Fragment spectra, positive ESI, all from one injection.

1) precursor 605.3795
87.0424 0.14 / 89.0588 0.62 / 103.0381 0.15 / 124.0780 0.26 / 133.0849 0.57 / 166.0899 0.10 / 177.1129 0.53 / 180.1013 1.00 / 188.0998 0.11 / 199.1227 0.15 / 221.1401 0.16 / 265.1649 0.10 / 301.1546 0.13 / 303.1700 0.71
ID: Tentative composition C38H53O6+. This scan alone may not settle the call. Much of the strong signal is not assigned to this ion. Retention 4.0 min.

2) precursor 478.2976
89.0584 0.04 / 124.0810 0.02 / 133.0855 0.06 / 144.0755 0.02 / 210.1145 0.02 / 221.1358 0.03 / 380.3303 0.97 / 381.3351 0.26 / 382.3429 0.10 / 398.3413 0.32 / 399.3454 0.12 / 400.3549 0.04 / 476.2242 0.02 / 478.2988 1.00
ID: Tentative composition C27H44NO4S+. Likely class: Steroids and steroid derivatives. Retention 4.1 min.
Fragment ions: 380.3303 C27H42N+; 398.3413 C27H44NO+; 478.2988 C27H44NO4S+ (precursor)

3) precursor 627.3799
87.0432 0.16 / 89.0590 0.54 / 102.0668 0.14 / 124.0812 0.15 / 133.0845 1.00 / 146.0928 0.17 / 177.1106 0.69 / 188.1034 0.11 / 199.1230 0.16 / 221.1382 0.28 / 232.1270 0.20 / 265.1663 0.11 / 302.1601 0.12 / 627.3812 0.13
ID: Small ions: 89.0590 C4H9O2+, 87.0432 C4H7O2+. No confident formula. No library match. Retention 4.1 min.

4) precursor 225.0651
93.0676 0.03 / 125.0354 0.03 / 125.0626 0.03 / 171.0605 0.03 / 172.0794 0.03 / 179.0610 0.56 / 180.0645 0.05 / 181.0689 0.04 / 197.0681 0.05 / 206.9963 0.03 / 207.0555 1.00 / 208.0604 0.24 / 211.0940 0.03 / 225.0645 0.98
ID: Likely phenazine-1-carboxylic acid, O=C(O)c1cccc2nc3ccccc3nc12 (C13H8N2O2, [M+H]+). Likely class: Diazanaphthalenes. This scan alone may not settle the call. Retention 4.1 min.
Structure candidates for C13H8N2O2 [M+H]+, most likely first: phenazine-1-carboxylic acid, O=C(O)c1cccc2nc3ccccc3nc12: 89%; none of these: 11%
Fragment ions: 179.0610 C12H7N2+; 207.0555 C13H7N2O+; 225.0645 C13H9N2O2+ (precursor)

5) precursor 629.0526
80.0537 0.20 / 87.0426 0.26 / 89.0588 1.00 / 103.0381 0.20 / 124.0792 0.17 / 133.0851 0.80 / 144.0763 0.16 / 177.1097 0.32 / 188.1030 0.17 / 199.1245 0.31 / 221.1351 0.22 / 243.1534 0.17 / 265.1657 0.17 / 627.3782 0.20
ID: Small ions: 103.0381 C4H7O3+, 89.0588 C4H9O2+. No confident formula. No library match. Retention 4.1 min.

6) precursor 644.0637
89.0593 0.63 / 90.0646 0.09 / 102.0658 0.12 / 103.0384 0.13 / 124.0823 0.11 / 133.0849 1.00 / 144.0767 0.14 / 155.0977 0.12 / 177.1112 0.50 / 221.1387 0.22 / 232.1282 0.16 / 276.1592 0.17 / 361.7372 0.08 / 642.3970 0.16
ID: Small ions: 103.0384 C4H7O3+, 89.0593 C4H9O2+. No confident formula. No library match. Retention 4.1 min.

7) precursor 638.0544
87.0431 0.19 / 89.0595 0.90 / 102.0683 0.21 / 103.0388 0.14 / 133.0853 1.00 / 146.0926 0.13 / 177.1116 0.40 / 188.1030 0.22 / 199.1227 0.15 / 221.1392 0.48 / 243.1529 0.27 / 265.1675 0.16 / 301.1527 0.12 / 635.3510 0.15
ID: Small ions: 103.0388 C4H7O3+, 89.0595 C4H9O2+, 87.0431 C4H7O2+. No confident formula. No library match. Retention 4.1 min.

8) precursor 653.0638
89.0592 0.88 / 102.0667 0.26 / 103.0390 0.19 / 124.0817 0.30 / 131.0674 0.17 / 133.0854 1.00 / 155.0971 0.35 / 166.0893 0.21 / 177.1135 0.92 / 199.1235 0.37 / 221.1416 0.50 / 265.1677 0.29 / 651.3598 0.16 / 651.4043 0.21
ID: Small ions: 103.0390 C4H7O3+, 89.0592 C4H9O2+. No confident formula. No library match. Retention 4.1 min.

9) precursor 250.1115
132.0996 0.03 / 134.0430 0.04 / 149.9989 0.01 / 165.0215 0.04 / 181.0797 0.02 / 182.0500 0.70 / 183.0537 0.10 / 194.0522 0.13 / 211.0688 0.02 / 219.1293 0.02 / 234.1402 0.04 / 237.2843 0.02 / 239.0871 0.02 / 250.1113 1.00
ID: Tentative composition C11H16N5S+. This scan alone may not settle the call. Retention 4.1 min.
Structure candidates for C11H15N5S [M+H]+, most likely first: N-(3-methylbut-2-enyl)-2-methylsulfanyl-7H-purin-6-amine, CSc1nc(NCC=C(C)C)c2[nH]cnc2n1: 17%; none of these: 83%
Fragment ions: 165.0215 C6H5N4S+; 182.0500 C6H8N5S+; 250.1113 C11H16N5S+ (precursor)

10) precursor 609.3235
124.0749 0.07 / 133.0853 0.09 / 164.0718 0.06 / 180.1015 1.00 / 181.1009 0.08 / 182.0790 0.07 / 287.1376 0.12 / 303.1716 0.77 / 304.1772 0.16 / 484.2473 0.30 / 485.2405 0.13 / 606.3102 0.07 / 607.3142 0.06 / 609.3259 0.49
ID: Tentative composition C33H45N4O7+. This scan alone may not settle the call. Retention 4.1 min.
Fragment ions: 124.0749 C7H10NO+; 180.1015 C10H14NO2+; 181.1009 C14H13+; 287.1376 C16H19N2O3+; 484.2473 C31H34NO4+; 609.3259 C33H45N4O7+ (precursor)

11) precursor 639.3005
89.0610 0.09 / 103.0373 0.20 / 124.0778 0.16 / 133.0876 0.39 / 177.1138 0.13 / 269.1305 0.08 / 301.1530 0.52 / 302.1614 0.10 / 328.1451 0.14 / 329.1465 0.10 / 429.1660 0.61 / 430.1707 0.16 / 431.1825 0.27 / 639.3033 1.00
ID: No confident formula. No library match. Retention 4.1 min.

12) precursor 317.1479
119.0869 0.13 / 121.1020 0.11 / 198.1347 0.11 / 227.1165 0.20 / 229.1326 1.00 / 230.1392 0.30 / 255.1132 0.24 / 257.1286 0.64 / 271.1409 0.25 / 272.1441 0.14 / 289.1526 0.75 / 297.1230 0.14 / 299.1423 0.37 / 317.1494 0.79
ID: C17H21N2O4+; most likely C17H20N2O4 as [M+H]+. No structure assigned. This scan alone may not settle the call. Retention 4.1 min.
Structure candidates for C17H20N2O4 [M+H]+, most likely first: C=CC1=C(C)C(=O)NC1=Cc1[nH]c(OC)c(CCC(=O)O)c1C: 6%; CC(=O)c1c(O)[nH]c(C=C2N=C(C)C(CCC(=O)O)=C2C)c1C: 4%; none of these: 90%
Fragment ions: 121.1020 C9H13+; 227.1165 C14H15N2O+; 229.1326 C14H17N2O+; 255.1132 C15H15N2O2+; 257.1286 C15H17N2O2+; 289.1526 C16H21N2O3+; 317.1494 C17H21N2O4+ (precursor)

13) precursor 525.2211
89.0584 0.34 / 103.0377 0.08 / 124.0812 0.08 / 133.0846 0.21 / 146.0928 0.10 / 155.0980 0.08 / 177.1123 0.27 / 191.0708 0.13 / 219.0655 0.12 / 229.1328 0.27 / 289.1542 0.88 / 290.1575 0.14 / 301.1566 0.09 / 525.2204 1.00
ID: Small ions: 103.0377 C4H7O3+. No confident formula. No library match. Retention 4.1 min.

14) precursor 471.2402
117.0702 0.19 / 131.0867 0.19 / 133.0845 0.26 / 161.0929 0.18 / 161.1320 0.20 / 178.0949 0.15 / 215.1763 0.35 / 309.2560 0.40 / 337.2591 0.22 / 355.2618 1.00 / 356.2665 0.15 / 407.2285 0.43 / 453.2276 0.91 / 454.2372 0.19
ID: Neutral losses: H2O to 453.2276. Small ions: 161.1320 C12H17+, 117.0702 C9H9+. Candidate ion formulas, none certain: C23H36N4NaO3S+ (score 0.09, explains 81%). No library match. Retention 4.2 min.

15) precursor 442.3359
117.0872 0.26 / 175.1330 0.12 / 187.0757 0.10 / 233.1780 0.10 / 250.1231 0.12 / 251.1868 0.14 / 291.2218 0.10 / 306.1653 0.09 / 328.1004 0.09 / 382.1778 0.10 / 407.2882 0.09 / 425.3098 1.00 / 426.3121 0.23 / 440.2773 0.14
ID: Likely PPG (7), CC(O)COC(C)COC(C)COC(C)COC(C)COC(C)COC(C)CO (C21H44O8, [M+NH4]+). This scan alone may not settle the call. Retention 4.2 min.
Structure candidates for C21H44O8 [M+NH4]+, most likely first: PPG (7), CC(O)COC(C)COC(C)COC(C)COC(C)COC(C)COC(C)CO: 77%; none of these: 23%
Fragment ions: 175.1330 C9H19O3+; 425.3098 C21H45O8+

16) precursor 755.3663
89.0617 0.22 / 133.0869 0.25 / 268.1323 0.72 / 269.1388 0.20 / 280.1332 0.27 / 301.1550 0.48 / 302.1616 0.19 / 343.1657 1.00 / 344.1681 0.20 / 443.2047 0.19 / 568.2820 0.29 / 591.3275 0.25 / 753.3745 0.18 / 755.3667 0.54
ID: Tentative composition C34H59O18+. This scan alone may not settle the call. Much of the strong signal is not assigned to this ion. Retention 4.2 min.

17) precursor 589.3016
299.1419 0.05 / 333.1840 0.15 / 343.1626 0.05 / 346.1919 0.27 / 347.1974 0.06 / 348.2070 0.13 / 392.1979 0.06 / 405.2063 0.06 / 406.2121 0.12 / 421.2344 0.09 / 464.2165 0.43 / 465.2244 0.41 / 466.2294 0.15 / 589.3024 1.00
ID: C33H41N4O6+; most likely C33H40N4O6 as [M+H]+. No structure assigned. Retention 4.2 min.
Structure candidates for C33H40N4O6 [M+H]+, most likely first: CC=C1C(=CC2=NC(=Cc3[nH]c(CC4NC(=O)C(CC)=C4C)c(C)c3CCC(=O)O)C(CCC(=O)O)=C2C)NC(=O)C1C (in silico): 13%; none of these: 87%
Fragment ions: 299.1419 C22H19O+; 333.1840 C23H25O2+; 346.1919 C22H24N3O+; 348.2070 C22H26N3O+; 405.2063 C26H29O4+; 406.2121 C24H28N3O3+; 464.2165 C26H30N3O5+; 465.2244 C28H33O6+; 589.3024 C33H41N4O6+ (precursor)

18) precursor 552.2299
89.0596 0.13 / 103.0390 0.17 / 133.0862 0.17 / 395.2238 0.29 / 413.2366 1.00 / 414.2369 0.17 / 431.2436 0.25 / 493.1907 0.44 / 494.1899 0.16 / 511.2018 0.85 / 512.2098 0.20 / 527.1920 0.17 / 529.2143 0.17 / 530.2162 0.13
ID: Small ions: 133.0862 C6H13O3+, 103.0390 C4H7O3+, 89.0596 C4H9O2+. No confident formula. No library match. Retention 4.2 min.

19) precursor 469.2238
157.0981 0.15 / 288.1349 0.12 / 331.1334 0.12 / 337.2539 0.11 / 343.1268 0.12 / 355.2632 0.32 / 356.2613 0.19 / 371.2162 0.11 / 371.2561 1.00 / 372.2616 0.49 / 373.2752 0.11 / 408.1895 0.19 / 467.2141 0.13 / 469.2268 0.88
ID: No confident formula. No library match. Retention 4.3 min.

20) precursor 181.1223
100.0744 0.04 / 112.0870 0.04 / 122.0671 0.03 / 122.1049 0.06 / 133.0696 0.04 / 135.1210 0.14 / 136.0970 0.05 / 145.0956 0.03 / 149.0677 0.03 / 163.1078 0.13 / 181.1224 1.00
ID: The ion is C11H17O2+. Retention 4.3 min.

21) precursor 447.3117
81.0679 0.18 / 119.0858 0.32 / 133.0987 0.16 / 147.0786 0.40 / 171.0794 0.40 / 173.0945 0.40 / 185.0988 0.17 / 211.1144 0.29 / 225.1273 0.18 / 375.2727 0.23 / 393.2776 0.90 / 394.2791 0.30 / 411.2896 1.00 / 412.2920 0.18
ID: The ion is C27H43O5+. Retention 4.3 min.

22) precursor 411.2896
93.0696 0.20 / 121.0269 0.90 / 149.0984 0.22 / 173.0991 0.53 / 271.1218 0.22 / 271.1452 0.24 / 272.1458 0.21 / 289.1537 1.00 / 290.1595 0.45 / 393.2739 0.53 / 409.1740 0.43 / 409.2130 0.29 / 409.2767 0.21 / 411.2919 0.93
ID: Small ions: 93.0696 C7H9+. No confident formula. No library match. Retention 4.3 min.

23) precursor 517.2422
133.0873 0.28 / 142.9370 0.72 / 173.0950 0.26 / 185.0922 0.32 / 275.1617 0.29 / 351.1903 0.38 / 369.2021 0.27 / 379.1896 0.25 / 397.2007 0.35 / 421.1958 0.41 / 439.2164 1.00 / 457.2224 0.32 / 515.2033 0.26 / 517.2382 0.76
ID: Neutral losses: C2H4O2 to 457.2224. No confident formula. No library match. Retention 4.4 min.

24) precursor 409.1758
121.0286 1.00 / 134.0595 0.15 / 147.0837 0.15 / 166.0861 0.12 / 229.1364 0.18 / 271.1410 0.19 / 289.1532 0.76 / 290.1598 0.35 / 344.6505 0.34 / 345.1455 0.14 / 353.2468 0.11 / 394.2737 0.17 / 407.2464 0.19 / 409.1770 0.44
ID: C23H25N2O5+; most likely C23H24N2O5 as [M+H]+. No structure assigned. Retention 4.4 min.

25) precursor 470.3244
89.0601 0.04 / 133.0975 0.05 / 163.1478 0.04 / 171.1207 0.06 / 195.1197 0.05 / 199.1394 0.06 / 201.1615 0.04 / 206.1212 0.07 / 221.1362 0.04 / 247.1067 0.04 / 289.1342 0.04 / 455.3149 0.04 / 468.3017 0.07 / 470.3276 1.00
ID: Tentative composition C29H44NO4+. This scan alone may not settle the call. Retention 4.4 min.

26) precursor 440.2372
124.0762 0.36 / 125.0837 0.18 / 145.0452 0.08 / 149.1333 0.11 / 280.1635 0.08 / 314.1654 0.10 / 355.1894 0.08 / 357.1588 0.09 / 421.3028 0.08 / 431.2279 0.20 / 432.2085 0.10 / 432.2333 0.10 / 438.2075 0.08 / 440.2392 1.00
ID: Small ions: 124.0762 C7H10NO+. No confident formula. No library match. Retention 4.4 min.

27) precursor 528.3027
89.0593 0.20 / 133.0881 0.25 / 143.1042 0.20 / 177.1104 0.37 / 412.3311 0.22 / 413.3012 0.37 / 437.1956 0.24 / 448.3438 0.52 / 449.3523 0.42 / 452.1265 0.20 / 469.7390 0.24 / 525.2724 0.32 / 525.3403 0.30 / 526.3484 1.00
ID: Neutral losses: SO3 to 448.3438. Small ions: 89.0593 C4H9O2+. No confident formula. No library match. Retention 4.5 min.

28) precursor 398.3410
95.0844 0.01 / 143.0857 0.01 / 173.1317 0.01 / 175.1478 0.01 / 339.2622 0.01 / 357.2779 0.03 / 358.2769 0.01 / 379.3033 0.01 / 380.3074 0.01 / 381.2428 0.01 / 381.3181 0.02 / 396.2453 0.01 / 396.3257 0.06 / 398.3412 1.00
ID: The ion is C27H44NO+. Retention 4.5 min.

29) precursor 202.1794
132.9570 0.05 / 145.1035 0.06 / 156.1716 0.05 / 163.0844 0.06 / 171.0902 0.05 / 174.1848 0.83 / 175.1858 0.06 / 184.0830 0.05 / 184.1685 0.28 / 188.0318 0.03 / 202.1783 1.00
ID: C11H24NO2+; most likely C11H23NO2 as [M+H]+. No structure assigned. This scan alone may not settle the call. Retention 4.5 min.
Fragment ions: 174.1848 C10H24NO+; 184.1685 C11H22NO+; 202.1783 C11H24NO2+ (precursor)

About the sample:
Sample origin: Homo sapiens
Mass spectrometer: maXis
Study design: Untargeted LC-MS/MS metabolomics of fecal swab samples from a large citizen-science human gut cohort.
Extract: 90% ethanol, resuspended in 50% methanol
Material: feces
Dataset: AmericanGut3K dataset
MassIVE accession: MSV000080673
